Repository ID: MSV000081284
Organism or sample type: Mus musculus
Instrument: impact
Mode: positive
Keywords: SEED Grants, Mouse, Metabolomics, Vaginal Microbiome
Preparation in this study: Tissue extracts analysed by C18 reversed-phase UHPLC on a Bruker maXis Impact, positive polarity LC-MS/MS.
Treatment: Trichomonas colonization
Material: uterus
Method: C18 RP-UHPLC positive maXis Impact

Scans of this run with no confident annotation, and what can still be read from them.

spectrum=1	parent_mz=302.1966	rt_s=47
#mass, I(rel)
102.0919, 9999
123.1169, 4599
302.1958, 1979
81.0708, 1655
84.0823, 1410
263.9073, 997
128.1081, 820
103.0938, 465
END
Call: [M+H]+ of C15H27NO5; best candidate, uncertain: CC1(C)CC(OC(=O)CCC(=O)O)CC(C)(C)N1CCO.
Chance of each structure for C15H27NO5 [M+H]+: CC1(C)CC(OC(=O)CCC(=O)O)CC(C)(C)N1CCO, p=65%; CC1(C)CC(O)CC(C)(C)N1CCOC(=O)CCC(=O)O, p=5%; CCON1C(C)(C)CC(OC(=O)CCC(=O)O)CC1(C)C, p=4%; CC(O)N1C(C)(C)CC(OC(=O)CCC(=O)O)CC1(C)C, p=3%; other, p=23%
Assigned peaks: m/z 302.1958 C15H28NO5+ (precursor); m/z 128.1081 C7H14NO+ loss of C8H14O4; m/z 123.1169 C9H15+ loss of C6H13NO5; m/z 102.0919 C5H12NO+; m/z 84.0823 C5H10N+; m/z 81.0708 C6H9+

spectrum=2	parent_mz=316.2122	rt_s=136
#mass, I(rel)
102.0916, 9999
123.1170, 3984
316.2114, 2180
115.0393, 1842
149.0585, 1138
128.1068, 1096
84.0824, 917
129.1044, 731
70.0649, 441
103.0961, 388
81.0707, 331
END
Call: Ion C16H30NO5+, likely [M+H]+ of C16H29NO5; structure open. Likely class: Fatty Acyls.
Chance of each structure for C16H29NO5 [M+H]+: COC(=O)CCC(=O)OCCN1C(C)(C)CC(O)CC1(C)C, p=11%; CC1(C)CC(OC(=O)CCCC(=O)O)CC(C)(C)N1CCO (in silico), p=3%; COC(=O)CCC(=O)OC1CC(C)(C)N(CCO)C(C)(C)C1 (in silico), p=3%; other, p=83%
Assigned peaks: m/z 316.2114 C16H30NO5+ (precursor); m/z 128.1068 C7H14NO+ loss of C9H16O4; m/z 123.1170 C9H15+ loss of C7H15NO5; m/z 115.0393 C5H7O3+; m/z 102.0916 C5H12NO+; m/z 84.0824 C5H10N+; m/z 70.0649 C4H8N+

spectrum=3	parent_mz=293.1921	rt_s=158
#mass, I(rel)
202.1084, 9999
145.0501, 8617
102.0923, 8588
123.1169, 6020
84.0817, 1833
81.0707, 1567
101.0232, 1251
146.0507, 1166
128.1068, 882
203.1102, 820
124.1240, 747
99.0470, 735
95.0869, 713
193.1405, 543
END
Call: Low-mass fragments fit 95.0869 C7H11+, 84.0817 C5H10N+, 81.0707 C6H9+. Often a marker: 84.0817 (lysine or pipecolate immonium); isomers are possible. Formula: undetermined. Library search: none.

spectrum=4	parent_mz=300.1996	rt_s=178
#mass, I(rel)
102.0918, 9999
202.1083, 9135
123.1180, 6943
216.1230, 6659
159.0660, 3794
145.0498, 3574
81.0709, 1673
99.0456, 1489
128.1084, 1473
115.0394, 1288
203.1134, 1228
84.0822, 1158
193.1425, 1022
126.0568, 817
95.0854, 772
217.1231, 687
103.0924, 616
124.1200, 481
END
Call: Likely magnesium adduct ion: MgC12H31NO4Na+.

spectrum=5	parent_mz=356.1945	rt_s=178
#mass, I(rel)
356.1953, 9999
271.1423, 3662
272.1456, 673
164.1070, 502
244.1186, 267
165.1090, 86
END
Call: Ion C18H27N3NaO3+, likely [M+Na]+ of C18H27N3O3; structure open. Another ion of the same compound would help confirm this.
Assigned peaks: m/z 356.1953 C18H27N3NaO3+ (precursor); m/z 271.1423 C14H20N2NaO2+ loss of C4H7NO; m/z 164.1070 C10H14NO+ loss of C8H13N2NaO2

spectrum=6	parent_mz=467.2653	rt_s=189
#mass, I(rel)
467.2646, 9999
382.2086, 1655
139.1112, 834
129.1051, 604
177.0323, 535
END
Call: Ion formula probably C24H36N4NaO4+. This scan alone may not settle the call.

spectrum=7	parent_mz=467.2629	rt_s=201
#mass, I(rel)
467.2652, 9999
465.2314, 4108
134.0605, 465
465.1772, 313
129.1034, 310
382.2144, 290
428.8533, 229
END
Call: Ion formula probably C24H36N4NaO4+. This scan alone may not settle the call.

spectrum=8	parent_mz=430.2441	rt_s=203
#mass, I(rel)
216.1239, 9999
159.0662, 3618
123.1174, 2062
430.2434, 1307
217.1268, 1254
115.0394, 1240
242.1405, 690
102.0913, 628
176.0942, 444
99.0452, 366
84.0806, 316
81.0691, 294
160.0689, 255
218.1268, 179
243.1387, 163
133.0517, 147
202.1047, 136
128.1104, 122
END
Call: [M+H]+ of C21H35NO8, probably COC(=O)CCC(=O)OCCN1C(C)(C)CC(OC(=O)CCC(=O)OC)CC1(C)C. Likely class: Carboxylic acids and derivatives.
Chance of each structure for C21H35NO8 [M+H]+: COC(=O)CCC(=O)OCCN1C(C)(C)CC(OC(=O)CCC(=O)OC)CC1(C)C, p=78%; other, p=22%
Assigned peaks: m/z 430.2434 C21H36NO8+ (precursor); m/z 242.1405 C12H20NO4+ loss of C9H16O4; m/z 216.1239 C10H18NO4+; m/z 159.0662 C7H11O4+ (*CCOC(=O)CCC(=O)OC); m/z 123.1174 C9H15+; m/z 115.0394 C5H7O3+ (*C(=O)CCC(=O)OC); m/z 102.0913 C5H12NO+
